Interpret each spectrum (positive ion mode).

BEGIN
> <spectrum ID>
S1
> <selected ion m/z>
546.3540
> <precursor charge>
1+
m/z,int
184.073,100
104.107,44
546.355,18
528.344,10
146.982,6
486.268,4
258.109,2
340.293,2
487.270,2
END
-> Likely the lipid LPC 20:3 (C28H52NO7P, [M+H]+). Eluted at 443 s.

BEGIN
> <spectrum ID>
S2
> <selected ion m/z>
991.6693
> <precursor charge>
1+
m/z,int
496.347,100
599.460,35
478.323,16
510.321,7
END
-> The ion is C48H101N2O14P2+. A better scan would help confirm this. Eluted at 456 s.

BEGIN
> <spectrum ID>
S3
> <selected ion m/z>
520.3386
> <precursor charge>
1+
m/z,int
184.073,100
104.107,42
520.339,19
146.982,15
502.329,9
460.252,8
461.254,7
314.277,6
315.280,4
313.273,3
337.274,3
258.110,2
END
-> A weak lead: LPC 18:2, C26H50NO7P, [M+H]+. Eluted at 429 s.

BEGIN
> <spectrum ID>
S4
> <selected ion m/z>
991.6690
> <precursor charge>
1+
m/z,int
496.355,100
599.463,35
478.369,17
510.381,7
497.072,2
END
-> The ion is C48H101N2O14P2+. A better scan would help confirm this. Eluted at 447 s.

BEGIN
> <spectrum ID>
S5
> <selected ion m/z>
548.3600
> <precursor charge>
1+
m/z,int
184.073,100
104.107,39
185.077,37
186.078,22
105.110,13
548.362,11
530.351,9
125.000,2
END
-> A weak lead: LPC 20:3, C28H52NO7P, [M+H]+. The selected precursor is its M+2 isotope peak. Eluted at 434 s.

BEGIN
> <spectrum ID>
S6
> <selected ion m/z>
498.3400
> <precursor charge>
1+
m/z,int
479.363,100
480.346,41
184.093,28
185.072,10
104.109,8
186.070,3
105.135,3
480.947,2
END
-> Best ion formula, uncertain: C27H48NO7+. A better scan would help confirm this. Much of the strong signal is not assigned to this ion. Eluted at 454 s.

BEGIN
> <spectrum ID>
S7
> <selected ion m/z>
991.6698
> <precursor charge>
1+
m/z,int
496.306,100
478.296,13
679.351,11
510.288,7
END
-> Best ion formula, uncertain: C48H101N2O14P2+. A better scan would help confirm this. Eluted at 434 s.

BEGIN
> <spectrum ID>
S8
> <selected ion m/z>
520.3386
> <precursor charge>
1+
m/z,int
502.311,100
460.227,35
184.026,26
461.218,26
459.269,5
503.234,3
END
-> The ion is C26H51NO7P+. A better scan would help confirm this. Much of the strong signal is not assigned to this ion. Eluted at 429 s.

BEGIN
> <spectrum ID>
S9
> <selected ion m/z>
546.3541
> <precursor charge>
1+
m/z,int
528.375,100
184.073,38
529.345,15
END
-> Best ion formula, uncertain: C28H53NO7P+. Much of the strong signal is not assigned to this ion. Eluted at 426 s.

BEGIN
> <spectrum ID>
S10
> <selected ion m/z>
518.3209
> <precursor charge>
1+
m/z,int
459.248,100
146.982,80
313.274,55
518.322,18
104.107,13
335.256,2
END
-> Precursor loses C3H9N to 459.248. A weak lead: LPC 16:0, C24H50NO7P, [M+Na]+. Eluted at 440 s.

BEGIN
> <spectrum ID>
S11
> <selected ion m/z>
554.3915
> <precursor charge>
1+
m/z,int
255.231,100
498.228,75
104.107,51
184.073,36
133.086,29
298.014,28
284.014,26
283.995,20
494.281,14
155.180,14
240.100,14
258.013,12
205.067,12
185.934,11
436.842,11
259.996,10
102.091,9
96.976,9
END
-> Fragments with one fitting formula: 155.180 C11H23+, 133.086 C6H13O3+, 104.107 C5H14NO+. Formula: undetermined. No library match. Eluted at 431 s.

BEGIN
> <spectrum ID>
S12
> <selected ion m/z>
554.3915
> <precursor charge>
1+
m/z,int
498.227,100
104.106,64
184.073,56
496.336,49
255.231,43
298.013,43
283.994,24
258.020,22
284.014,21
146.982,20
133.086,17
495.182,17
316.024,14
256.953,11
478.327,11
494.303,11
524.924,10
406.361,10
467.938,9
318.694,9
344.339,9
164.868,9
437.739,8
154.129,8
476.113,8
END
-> Best ion formula, uncertain: C26H57N3O7P+. A better scan would help confirm this. Eluted at 445 s.

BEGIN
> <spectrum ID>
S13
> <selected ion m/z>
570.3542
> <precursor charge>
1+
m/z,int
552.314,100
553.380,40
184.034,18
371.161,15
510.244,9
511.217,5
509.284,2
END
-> The ion is C30H53NO7P+. A better scan would help confirm this. Much of the strong signal is not assigned to this ion. Eluted at 437 s.

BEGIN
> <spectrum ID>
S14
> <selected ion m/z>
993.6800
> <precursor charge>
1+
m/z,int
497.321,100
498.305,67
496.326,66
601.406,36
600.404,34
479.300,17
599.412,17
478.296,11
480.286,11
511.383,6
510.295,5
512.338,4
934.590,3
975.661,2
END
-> Best ion formula, uncertain: C48H101N2O14P2+. The selected precursor is its M+2 isotope peak. Eluted at 456 s.

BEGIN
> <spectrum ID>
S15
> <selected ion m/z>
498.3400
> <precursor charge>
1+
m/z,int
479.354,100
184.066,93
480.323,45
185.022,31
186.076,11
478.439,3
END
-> Best ion formula, uncertain: C27H48NO7+. A better scan would help confirm this. Much of the strong signal is not assigned to this ion. Eluted at 431 s.

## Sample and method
Organism or sample type: Homo sapiens
Mass spectrometer: LTQ Velos ETD
Method: LC-MS/MS lipidomics positive mode
Material: blood plasma
Clinical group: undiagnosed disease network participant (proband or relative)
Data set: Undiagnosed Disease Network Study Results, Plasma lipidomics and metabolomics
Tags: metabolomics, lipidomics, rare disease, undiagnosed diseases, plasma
